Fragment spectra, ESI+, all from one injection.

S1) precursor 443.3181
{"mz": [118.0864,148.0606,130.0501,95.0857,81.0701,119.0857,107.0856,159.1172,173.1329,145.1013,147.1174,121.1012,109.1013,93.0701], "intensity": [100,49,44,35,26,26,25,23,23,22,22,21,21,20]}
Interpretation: Best ion formula, uncertain: C28H43O4+. Confidence 0.70. Retention time: 4.0 min.
Assigned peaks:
  173.1329 = C13H17+
  159.1172 = C12H15+
  147.1174 = C11H15+
  145.1013 = C11H13+
  119.0857 = C9H11+
  109.1013 = C8H13+
  107.0856 = C8H11+
  95.0857 = C7H11+
  93.0701 = C7H9+
  81.0701 = C6H9+

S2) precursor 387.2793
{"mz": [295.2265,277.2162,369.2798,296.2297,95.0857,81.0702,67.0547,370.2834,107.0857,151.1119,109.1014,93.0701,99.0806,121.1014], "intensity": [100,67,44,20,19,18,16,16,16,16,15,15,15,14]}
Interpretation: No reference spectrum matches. Formula: undetermined. Fragments with one fitting formula: 109.1014 C8H13+, 107.0857 C8H11+, 95.0857 C7H11+, 93.0701 C7H9+, 81.0702 C6H9+, 67.0547 C5H7+. Retention time: 4.0 min.

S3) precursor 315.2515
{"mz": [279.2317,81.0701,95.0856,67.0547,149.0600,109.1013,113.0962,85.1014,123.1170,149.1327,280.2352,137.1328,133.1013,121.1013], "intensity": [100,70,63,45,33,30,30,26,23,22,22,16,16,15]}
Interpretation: C18H35O4+; most likely C18H34O4 as [M+H]+. No structure assigned. Class: Fatty Acyls. Confidence 0.92. Retention time: 4.0 min.
Assigned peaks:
  279.2317 = C18H31O2+ (loss of 2 H2O)
  149.1327 = C11H17+
  137.1328 = C10H17+
  123.1170 = C9H15+
  113.0962 = C7H13O+
  109.1013 = C8H13+
  95.0856 = C7H11+
  85.1014 = C6H13+
  81.0701 = C6H9+
  67.0547 = C5H7+

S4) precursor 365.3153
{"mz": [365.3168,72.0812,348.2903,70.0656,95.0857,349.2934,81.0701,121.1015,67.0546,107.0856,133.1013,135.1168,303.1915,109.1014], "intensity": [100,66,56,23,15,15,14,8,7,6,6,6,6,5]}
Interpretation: Tentatively the lipid FA 18:3;O amide of putrescine (C22H40N2O2, [M+H]+). Confidence 0.85. Retention time: 4.0 min.
Assigned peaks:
  365.3168 = precursor
  348.2903 = C22H38NO2+ (loss of NH3)
  135.1168 = C10H15+
  109.1014 = C8H13+
  107.0856 = C8H11+
  95.0857 = C7H11+
  81.0701 = C6H9+
  72.0812 = C4H10N+
  70.0656 = C4H8N+
  67.0546 = C5H7+

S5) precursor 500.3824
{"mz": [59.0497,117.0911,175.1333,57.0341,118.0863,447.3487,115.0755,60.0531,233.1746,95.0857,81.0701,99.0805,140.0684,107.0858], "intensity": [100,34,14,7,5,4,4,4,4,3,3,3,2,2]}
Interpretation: Likely PPG (8), CC(O)COC(C)COC(C)COC(C)COC(C)COC(C)COC(C)COC(C)CO (C24H50O9, [M+NH4]+). Class: Organooxygen compounds. Confidence 0.70. Retention time: 4.0 min.
Assigned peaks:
  175.1333 = C9H19O3+
  117.0911 = C6H13O2+
  115.0755 = C6H11O2+
  59.0497 = C3H7O+
  57.0341 = C3H5O+
Possible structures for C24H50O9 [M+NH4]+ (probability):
  PPG (8), CC(O)COC(C)COC(C)COC(C)COC(C)COC(C)COC(C)COC(C)CO, p=0.70
  CC(O)COC(C)COC(C)COC(C)COCC(C)OCC(C)OCC(C)OCC(C)O, p=0.06
  other, p=0.24

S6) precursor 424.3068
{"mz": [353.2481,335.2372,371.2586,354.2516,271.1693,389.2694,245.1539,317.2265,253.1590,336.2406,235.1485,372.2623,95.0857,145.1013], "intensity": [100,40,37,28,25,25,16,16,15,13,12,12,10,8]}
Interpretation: [M+NH4]+ of C24H38O5; best candidate, uncertain: 7-Ketodeoxycholic acid, CC(CCC(=O)O)C1CCC2C3C(=O)CC4CC(O)CCC4(C)C3CC(O)C12C. Class: Steroids and steroid derivatives. Confidence 0.66. Retention time: 4.0 min.
Assigned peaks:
  389.2694 = C24H37O4+ (loss of H2O + NH3)
  371.2586 = C24H35O3+ (loss of 2 H2O + NH3)
  353.2481 = C24H33O2+ (loss of H9NO3)
  335.2372 = C24H31O+ (loss of H11NO4)
  145.1013 = C11H13+
  95.0857 = C7H11+
Possible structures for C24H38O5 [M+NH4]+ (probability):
  7-Ketodeoxycholic acid, CC(CCC(=O)O)C1CCC2C3C(=O)CC4CC(O)CCC4(C)C3CC(O)C12C, p=0.66
  other, p=0.34

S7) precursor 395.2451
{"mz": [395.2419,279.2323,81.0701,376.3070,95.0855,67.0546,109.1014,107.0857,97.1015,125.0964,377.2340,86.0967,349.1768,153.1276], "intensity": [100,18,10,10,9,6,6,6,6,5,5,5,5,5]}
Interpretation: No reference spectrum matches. Formula: undetermined. Precursor loses H2O to 377.2340. Fragments with one fitting formula: 125.0964 C8H13O+, 109.1014 C8H13+, 107.0857 C8H11+, 97.1015 C7H13+, 95.0855 C7H11+, 86.0967 C5H12N+, 81.0701 C6H9+, 67.0546 C5H7+. Possible markers: 86.0967 (leucine or isoleucine immonium). Retention time: 4.0 min.

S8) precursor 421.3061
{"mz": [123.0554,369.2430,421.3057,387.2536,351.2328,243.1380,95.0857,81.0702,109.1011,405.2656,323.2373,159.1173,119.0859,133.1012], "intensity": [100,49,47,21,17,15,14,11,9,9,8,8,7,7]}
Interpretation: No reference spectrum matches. Ranked ion formulas (unconfirmed): C24H41N2O4+ 0.11. Fragments with one fitting formula: 159.1173 C12H15+, 119.0859 C9H11+, 109.1011 C8H13+, 95.0857 C7H11+, 81.0702 C6H9+. Retention time: 4.0 min.

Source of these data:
Sample origin: Mus musculus
Mass spectrometer: Q Exactive
Material: feces
Method: C18 UHPLC, Q Exactive, positive mode
Strain: C57BL/6N
Project: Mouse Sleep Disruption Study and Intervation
